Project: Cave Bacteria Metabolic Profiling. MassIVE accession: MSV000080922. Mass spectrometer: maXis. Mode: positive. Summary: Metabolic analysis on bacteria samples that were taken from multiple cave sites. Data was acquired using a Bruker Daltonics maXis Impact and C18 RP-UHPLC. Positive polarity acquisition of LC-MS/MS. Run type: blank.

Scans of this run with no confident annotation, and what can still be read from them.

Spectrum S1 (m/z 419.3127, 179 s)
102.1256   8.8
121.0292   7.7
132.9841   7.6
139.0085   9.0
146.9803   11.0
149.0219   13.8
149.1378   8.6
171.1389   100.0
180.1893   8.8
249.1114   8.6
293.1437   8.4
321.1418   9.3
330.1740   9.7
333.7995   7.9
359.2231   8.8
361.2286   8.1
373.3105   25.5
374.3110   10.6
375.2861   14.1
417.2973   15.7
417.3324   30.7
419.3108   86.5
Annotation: Losses from the precursor: CH2O2 to 373.3105.

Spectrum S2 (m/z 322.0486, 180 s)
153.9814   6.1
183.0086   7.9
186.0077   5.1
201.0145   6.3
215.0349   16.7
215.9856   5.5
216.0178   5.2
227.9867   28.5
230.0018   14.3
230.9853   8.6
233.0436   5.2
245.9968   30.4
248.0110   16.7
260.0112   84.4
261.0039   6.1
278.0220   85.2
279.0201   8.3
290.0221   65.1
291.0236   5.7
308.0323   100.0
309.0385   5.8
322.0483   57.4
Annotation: Ranked ion formulas (unconfirmed): C13H12N3O5S+, score 0.65. If right, neutral C13H11N3O5S, [M+H]+. Assuming C13H12N3O5S+: peaks explained: 308.0323 C12H10N3O5S+, 290.0221 C12H8N3O4S+, 278.0220 C11H8N3O4S+, 260.0112 C11H6N3O3S+, 248.0110 C10H6N3O3S+, 233.0436 C12H9O5+, 153.9814 C2H4NO5S+. Losses from the precursor: CH4O to 290.0221.

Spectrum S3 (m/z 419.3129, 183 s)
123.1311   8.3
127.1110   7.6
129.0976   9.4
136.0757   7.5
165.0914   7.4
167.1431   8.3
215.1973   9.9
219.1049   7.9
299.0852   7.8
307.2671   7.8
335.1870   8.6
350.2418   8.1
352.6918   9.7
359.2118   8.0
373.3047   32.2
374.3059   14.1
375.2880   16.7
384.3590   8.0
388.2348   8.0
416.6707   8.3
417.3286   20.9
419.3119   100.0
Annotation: Losses from the precursor: CH2O2 to 373.3047.

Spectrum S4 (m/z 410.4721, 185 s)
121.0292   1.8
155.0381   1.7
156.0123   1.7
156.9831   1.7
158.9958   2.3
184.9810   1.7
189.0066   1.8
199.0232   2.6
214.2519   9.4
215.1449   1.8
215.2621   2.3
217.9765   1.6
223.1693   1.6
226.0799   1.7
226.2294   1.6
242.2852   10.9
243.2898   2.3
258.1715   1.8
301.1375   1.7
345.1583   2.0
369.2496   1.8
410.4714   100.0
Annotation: Tentative composition C28H60N+.

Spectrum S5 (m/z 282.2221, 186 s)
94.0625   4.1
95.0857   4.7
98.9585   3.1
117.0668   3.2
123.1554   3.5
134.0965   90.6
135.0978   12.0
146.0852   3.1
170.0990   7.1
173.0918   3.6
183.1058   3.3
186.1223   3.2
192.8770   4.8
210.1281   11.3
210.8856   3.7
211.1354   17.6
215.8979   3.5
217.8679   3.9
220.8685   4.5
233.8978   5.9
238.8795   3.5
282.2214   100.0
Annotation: Tentatively DBDPA, CC(C)(C)c1ccc(Nc2ccc(C(C)(C)C)cc2)cc1 or a related isomer (C20H27N, [M+H]+).
Peaks: 95.0857 = C7H11+ | 134.0965 = C9H12N+ | 210.1281 = C15H16N+ (C5H12 lost) | 282.2214 = precursor
Structure candidates for C20H27N [M+H]+, most likely first: 43% DBDPA, CC(C)(C)c1ccc(Nc2ccc(C(C)(C)C)cc2)cc1 | 23% N-phenyl-4-(2,4,4-trimethylpentan-2-yl)aniline, CC(C)(C)CC(C)(C)c1ccc(Nc2ccccc2)cc1 | 34% not listed

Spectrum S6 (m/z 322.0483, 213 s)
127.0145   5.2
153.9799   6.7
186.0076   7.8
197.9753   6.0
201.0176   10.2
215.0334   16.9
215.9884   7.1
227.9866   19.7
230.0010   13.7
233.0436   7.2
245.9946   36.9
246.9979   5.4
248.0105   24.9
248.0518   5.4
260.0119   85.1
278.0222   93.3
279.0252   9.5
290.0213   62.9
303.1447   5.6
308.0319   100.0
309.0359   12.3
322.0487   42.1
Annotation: Ranked ion formulas (unconfirmed): C13H12N3O5S+, score 0.58. If right, neutral C13H11N3O5S, [M+H]+. Assuming C13H12N3O5S+: assigned ions: 308.0319 C12H10N3O5S+, 290.0213 C12H8N3O4S+, 278.0222 C11H8N3O4S+, 260.0119 C11H6N3O3S+, 248.0518 C11H10N3O2S+, 248.0105 C10H6N3O3S+, 233.0436 C12H9O5+, 215.0334 C12H7O4+, 153.9799 C2H4NO5S+, 127.0145 C4H3N2O3+. Losses from the precursor: CH4O to 290.0213.

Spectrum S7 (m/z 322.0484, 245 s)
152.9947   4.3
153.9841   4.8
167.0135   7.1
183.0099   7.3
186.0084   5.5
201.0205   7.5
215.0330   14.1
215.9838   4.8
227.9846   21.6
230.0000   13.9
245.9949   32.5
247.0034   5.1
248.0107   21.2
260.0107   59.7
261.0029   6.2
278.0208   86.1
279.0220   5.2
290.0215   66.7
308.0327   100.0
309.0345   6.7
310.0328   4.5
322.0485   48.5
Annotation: Ranked ion formulas (unconfirmed): C13H12N3O5S+, score 0.50. Losses from the precursor: CH4O to 290.0215.

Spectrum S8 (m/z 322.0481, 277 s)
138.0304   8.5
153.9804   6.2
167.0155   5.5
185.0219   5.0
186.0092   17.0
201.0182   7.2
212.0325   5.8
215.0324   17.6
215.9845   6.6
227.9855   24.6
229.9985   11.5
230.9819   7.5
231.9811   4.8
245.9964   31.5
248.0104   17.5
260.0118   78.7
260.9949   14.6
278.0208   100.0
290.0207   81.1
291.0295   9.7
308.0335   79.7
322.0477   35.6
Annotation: Ranked ion formulas (unconfirmed): C13H12N3O5S+, score 0.54. If right, neutral C13H11N3O5S, [M+H]+. Assuming C13H12N3O5S+: main product ions: 308.0335 C12H10N3O5S+, 290.0207 C12H8N3O4S+, 278.0208 C11H8N3O4S+, 260.0118 C11H6N3O3S+, 248.0104 C10H6N3O3S+, 167.0155 C8H7O2S+, 153.9804 C2H4NO5S+, 138.0304 C5H4N3O2+. Losses from the precursor: CH4O to 290.0207.

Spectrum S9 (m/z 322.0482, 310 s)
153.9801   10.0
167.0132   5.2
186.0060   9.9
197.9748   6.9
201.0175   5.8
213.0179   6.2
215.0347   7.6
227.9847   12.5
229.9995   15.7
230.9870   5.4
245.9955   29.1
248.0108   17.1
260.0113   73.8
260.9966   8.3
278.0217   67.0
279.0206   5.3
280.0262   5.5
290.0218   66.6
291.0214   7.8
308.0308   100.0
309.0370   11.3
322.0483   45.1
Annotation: Ranked ion formulas (unconfirmed): C13H12N3O5S+, score 0.52. If right, neutral C13H11N3O5S, [M+H]+. Assuming C13H12N3O5S+: fragment formulas: 308.0308 C12H10N3O5S+, 290.0218 C12H8N3O4S+, 278.0217 C11H8N3O4S+, 260.0113 C11H6N3O3S+, 248.0108 C10H6N3O3S+, 215.0347 C12H7O4+, 153.9801 C2H4NO5S+. Losses from the precursor: CH4O to 290.0218.

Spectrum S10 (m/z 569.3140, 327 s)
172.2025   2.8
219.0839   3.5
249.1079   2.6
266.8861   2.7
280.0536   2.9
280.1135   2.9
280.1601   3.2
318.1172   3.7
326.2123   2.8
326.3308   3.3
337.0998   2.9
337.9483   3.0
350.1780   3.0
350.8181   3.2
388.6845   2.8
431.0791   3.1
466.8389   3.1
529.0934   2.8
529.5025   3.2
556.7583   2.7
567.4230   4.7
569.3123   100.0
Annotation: Tentative composition C24H50NaO13+. This ion alone may not settle the call.

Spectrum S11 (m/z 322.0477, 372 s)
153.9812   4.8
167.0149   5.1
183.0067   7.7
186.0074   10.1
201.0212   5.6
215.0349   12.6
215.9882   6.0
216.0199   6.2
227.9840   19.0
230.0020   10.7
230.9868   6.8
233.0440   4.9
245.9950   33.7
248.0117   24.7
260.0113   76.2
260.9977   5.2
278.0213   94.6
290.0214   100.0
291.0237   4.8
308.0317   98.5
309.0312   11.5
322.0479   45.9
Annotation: Ranked ion formulas (unconfirmed): C13H12N3O5S+, score 0.18. Losses from the precursor: CH4O to 290.0214.

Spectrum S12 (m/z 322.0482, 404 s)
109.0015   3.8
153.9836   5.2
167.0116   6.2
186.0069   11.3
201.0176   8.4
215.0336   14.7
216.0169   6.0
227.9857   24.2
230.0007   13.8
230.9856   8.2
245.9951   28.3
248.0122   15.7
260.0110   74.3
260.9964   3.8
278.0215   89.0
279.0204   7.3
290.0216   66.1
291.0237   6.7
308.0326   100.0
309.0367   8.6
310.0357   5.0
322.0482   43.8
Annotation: Ranked ion formulas (unconfirmed): C13H12N3O5S+, score 0.54. If right, neutral C13H11N3O5S, [M+H]+. Assuming C13H12N3O5S+: assigned ions: 308.0326 C12H10N3O5S+, 290.0216 C12H8N3O4S+, 278.0215 C11H8N3O4S+, 260.0110 C11H6N3O3S+, 248.0122 C10H6N3O3S+, 215.0336 C12H7O4+. Losses from the precursor: CH4O to 290.0216.

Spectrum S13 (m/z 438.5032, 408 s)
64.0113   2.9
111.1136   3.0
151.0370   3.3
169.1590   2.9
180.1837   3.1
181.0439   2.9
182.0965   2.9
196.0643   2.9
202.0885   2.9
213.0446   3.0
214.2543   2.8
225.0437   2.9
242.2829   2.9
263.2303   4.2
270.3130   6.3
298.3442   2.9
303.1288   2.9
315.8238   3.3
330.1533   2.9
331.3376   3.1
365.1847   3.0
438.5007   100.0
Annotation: Tentative composition C30H64N+.

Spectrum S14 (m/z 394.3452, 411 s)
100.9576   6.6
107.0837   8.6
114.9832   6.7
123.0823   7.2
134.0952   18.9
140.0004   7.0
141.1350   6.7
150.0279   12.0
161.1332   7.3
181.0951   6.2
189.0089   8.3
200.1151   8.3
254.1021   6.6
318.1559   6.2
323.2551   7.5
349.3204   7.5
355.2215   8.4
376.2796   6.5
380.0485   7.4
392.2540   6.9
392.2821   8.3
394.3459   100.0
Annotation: Tentative composition C28H44N+. This scan alone may not settle the call.

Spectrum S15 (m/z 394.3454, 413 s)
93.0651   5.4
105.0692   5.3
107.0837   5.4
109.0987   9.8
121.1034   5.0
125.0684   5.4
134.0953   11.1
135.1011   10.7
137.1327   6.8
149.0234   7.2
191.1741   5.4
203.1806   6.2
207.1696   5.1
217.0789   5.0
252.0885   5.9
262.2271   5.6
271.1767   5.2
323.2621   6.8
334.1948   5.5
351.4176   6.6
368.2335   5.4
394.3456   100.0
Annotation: Tentative composition C28H44N+. This scan alone may not settle the call.
